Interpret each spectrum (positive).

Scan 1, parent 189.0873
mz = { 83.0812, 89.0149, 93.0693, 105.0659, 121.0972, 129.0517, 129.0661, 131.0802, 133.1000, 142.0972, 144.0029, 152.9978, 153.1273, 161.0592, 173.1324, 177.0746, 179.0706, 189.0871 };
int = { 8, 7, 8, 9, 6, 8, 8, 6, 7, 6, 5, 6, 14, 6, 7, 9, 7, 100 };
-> Tentative composition C10H14NaO2+. Another ion of the same compound would help confirm this. RT 2.6 min.

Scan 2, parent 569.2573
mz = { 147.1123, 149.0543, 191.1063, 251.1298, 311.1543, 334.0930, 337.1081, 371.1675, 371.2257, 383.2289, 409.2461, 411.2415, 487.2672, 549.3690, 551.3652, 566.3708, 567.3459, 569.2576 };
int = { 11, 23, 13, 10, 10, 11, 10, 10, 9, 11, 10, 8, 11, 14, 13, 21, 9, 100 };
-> Formula: undetermined. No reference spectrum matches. RT 4.1 min.

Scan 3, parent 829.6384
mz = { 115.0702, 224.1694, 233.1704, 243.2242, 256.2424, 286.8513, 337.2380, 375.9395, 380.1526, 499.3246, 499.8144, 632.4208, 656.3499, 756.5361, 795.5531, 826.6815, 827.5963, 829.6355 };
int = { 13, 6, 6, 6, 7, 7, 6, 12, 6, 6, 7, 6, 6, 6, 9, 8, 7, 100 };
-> Tentative composition C46H90N2O8P+. Another ion of the same compound would help confirm this. RT 7.2 min.

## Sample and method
Sample origin: Homo sapiens
MS platform: maXis
Study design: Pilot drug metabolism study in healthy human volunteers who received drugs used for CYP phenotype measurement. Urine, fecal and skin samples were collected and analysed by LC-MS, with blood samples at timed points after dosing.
Run details: clinical group: healthy; material: skin
Title: DrugMetabolism
Tags: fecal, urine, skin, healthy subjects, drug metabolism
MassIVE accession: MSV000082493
